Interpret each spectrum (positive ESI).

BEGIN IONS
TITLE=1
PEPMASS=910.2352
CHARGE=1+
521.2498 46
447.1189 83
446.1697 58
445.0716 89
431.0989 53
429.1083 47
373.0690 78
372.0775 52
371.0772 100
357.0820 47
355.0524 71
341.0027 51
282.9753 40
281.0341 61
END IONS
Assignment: Reads as siloxane background ion. A better scan would help confirm this. (p = 0.93). Elutes at 58.1 min.

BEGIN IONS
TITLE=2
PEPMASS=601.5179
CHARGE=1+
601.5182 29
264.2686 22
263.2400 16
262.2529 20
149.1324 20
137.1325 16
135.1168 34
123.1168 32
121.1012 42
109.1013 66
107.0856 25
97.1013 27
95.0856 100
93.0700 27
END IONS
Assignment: Likely formula C39H70O5 ([M+H-H2O]+, ion C39H69O4+). (p = 0.83). Elutes at 58.3 min.
Fragment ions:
  93.0700 = C7H9+
  95.0856 = C7H11+
  97.1013 = C7H13+
  107.0856 = C8H11+
  109.1013 = C8H13+
  121.1012 = C9H13+
  123.1168 = C9H15+
  135.1168 = C10H15+
  137.1325 = C10H17+
  149.1324 = C11H17+
  601.5182 = C39H69O4+ precursor

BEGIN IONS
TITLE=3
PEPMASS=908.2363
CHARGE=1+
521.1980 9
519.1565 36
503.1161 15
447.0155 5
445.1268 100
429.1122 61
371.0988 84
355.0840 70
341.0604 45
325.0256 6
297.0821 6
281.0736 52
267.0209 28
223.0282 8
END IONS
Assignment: Reads as siloxane background ion. A better scan would help confirm this. (p = 0.93). Elutes at 58.1 min.

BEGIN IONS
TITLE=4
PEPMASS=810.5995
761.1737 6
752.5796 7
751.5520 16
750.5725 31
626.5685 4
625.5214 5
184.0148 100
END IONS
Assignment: Probably PC 38:4, C46H84NO8P, as [M+H]+. A better scan would help confirm this. (p = 0.75). Elutes at 58.3 min.
Fragment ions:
  184.0148 = C7H7NO3P+
  626.5685 = C45H72N+ (CH13O8P lost)
  751.5520 = C43H78NO7P+•

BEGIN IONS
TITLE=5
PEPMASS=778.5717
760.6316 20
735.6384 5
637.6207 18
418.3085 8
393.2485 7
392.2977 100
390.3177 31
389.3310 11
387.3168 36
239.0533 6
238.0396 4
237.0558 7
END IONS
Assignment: Tentative composition C45H81NO7P+. Elutes at 59.0 min.

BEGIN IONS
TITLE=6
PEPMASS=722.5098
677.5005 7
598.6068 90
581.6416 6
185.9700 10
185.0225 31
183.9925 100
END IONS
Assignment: A weak lead: PE 36:4, C41H74NO8P, [M+H-H2O]+. (p = 0.52). Elutes at 58.4 min.
Fragment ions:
  183.9925 = C7H5O4P+•

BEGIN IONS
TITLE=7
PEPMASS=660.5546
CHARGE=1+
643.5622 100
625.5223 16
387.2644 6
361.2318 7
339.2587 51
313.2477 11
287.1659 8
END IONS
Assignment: Composition C41H74NO5+; not identified further. A better scan would help confirm this. Much of the strong signal is not assigned to this ion. Elutes at 57.9 min.

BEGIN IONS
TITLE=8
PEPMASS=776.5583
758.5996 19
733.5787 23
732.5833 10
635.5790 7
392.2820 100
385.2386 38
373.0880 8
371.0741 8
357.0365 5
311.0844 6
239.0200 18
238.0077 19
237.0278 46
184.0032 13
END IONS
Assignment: Composition C45H79NO7P+; not identified further. Likely class: Glycerophospholipids. A better scan would help confirm this. (p = 0.97). Elutes at 58.4 min.
Fragment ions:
  385.2386 = C24H33O4+
  635.5790 = C44H75O2+ (CH4NO5P lost)

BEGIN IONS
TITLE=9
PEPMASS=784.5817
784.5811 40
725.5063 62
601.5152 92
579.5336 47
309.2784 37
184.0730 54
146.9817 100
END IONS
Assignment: Tentative composition C42H84NNaO8P+. (p = 0.63). Elutes at 59.1 min.
Fragment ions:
  146.9817 = C2H5NaO4P+
  309.2784 = C20H37O2+
  601.5152 = C37H70NaO4+ (C5H14NO4P lost)
  725.5063 = C39H75NaO8P+ (C3H9N lost)
  784.5811 = C42H84NNaO8P+ precursor

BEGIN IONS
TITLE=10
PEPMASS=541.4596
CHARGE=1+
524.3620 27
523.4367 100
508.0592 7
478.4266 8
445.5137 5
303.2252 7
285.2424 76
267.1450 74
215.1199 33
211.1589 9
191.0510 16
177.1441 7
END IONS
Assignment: Composition C36H61O3+; not identified further. A better scan would help confirm this. Much of the strong signal is not assigned to this ion. Elutes at 58.0 min.

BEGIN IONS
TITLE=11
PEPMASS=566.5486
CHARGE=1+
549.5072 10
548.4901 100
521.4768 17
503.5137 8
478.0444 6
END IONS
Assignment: Tentative composition C36H72NO3+. A better scan would help confirm this. Elutes at 57.7 min.

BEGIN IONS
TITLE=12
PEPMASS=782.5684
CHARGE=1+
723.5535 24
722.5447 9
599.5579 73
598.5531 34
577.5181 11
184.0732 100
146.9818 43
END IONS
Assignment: Tentative composition C44H81NO8P+. A better scan would help confirm this. (p = 0.72). Elutes at 58.5 min.
Fragment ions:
  184.0732 = C5H15NO4P+
  577.5181 = C37H69O4+
  599.5579 = C37H75O5+ (C7H6NO3P lost)
  722.5447 = C42H77NO6P+ (C2H4O2 lost)
  723.5535 = C42H78NO6P+•

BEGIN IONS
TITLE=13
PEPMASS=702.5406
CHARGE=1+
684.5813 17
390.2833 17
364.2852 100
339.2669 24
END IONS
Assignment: Likely formula C39H76NO7P ([M+H]+, ion C39H77NO7P+). Likely class: Glycerophospholipids. A better scan would help confirm this. (p = 0.92). Elutes at 59.1 min.
Fragment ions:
  364.2852 = C22H38NO3+

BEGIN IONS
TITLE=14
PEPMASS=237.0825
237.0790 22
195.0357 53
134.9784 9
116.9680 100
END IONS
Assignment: Reads as calcium adduct ion (CaC8H21O3S+). (p = 0.93). Elutes at 59.1 min.

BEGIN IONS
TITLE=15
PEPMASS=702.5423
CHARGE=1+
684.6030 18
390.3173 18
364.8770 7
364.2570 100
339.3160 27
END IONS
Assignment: Tentative composition C39H77NO7P+. A better scan would help confirm this. Much of the strong signal is not assigned to this ion. Elutes at 58.0 min.

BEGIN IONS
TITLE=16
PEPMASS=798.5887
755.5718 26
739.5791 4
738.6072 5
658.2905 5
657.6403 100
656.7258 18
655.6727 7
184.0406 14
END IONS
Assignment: Tentative composition C45H83NO8P+. The selected precursor is its M+2 isotope peak. (p = 0.69). Elutes at 57.8 min.

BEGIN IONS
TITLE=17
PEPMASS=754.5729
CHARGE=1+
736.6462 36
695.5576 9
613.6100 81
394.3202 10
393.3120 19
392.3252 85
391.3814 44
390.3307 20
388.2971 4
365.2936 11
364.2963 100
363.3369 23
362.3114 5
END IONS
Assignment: Tentative composition C43H81NO7P+. A better scan would help confirm this. Elutes at 58.6 min.

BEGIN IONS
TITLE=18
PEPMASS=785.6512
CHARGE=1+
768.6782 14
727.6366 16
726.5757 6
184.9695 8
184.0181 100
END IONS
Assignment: Tentative composition C45H90N2O6P+. Elutes at 59.2 min.

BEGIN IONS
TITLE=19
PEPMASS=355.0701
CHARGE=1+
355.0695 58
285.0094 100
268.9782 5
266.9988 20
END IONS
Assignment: Reads as siloxane background ion. (p = 0.95). Elutes at 59.2 min.

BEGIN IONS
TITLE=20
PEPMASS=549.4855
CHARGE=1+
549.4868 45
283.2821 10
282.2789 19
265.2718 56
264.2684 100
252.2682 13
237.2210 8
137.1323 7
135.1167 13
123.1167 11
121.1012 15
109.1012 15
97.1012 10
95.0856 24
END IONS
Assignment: Tentative composition C35H65O4+. A better scan would help confirm this. Much of the strong signal is not assigned to this ion. Elutes at 57.6 min.

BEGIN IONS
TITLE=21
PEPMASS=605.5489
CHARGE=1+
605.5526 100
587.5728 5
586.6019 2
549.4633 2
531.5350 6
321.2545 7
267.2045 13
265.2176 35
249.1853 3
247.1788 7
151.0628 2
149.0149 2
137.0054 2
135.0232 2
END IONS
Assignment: Composition C39H73O4+; not identified further. A better scan would help confirm this. Elutes at 58.2 min.

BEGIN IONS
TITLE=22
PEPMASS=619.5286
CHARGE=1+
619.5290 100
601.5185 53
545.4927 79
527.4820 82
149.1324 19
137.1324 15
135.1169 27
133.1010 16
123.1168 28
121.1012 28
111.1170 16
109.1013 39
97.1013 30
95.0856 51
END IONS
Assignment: Likely formula C39H70O5 ([M+H]+, ion C39H71O5+). (p = 0.85). Elutes at 58.4 min.
Fragment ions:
  95.0856 = C7H11+
  97.1013 = C7H13+
  109.1013 = C8H13+
  111.1170 = C8H15+
  121.1012 = C9H13+
  123.1168 = C9H15+
  133.1010 = C10H13+
  135.1169 = C10H15+
  137.1324 = C10H17+
  149.1324 = C11H17+
  527.4820 = C36H63O2+ (C3H8O3 lost)
  545.4927 = C36H65O3+ (C3H6O2 lost)
  601.5185 = C39H69O4+ (H2O lost)
  619.5290 = C39H71O5+ precursor

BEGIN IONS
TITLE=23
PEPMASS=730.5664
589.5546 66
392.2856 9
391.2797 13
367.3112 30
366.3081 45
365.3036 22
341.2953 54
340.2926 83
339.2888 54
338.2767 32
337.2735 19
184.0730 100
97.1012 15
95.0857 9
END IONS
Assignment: Low-mass fragments fit 97.1012 C7H13+, 95.0857 C7H11+. No confident formula. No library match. Elutes at 57.8 min.

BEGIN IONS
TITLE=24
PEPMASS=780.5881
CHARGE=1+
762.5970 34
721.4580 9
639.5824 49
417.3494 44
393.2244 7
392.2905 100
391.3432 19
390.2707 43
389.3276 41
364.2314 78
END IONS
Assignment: Tentative composition C45H83NO7P+. Likely class: Glycerophospholipids. (p = 0.80). Elutes at 59.2 min.
Fragment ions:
  392.2905 = C20H43NO4P+
  417.3494 = C24H50O3P+
  639.5824 = C40H80O3P+ (C5H3NO4 lost)

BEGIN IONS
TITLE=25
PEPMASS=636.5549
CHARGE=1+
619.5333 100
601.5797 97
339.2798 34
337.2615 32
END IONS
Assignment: Composition C39H74NO5+; not identified further. A better scan would help confirm this. Elutes at 58.2 min.

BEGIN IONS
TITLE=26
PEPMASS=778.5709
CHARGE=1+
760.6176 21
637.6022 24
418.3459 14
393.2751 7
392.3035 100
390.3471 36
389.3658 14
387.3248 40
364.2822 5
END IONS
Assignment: Composition C45H81NO7P+; not identified further. Likely class: Glycerophospholipids. A better scan would help confirm this. (p = 0.96). Elutes at 57.7 min.
Fragment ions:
  387.3248 = C26H43O2+
  389.3658 = C26H47NO+•
  393.2751 = C20H42O5P+

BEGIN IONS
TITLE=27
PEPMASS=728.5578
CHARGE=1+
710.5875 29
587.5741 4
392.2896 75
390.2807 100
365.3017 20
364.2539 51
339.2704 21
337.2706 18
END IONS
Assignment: Tentative composition C41H79NO7P+. A better scan would help confirm this. Elutes at 58.1 min.

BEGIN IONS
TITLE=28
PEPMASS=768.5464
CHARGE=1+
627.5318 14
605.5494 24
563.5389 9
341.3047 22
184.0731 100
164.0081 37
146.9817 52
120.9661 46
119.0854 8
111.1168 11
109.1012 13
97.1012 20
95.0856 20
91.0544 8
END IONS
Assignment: Low-mass fragments fit 119.0854 C9H11+, 111.1168 C8H15+, 109.1012 C8H13+, 97.1012 C7H13+, 95.0856 C7H11+, 91.0544 C7H7+. No confident formula. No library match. Elutes at 59.3 min.

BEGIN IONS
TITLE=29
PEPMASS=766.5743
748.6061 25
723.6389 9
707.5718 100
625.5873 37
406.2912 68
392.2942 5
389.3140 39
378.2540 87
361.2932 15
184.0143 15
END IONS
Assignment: Composition C44H81NO7P+; not identified further. A better scan would help confirm this. Elutes at 58.7 min.

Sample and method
Species: Mus musculus
MS platform: LTQ Orbitrap Velos Pro
Study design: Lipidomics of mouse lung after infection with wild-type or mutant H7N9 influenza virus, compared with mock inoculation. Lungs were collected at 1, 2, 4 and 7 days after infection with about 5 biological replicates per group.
Time: 7 days
Method: lipidomics LC-MS/MS positive mode, LTQ Orbitrap Velos Pro
Treatment: mock inoculation (PBS)
Material: lung
Study: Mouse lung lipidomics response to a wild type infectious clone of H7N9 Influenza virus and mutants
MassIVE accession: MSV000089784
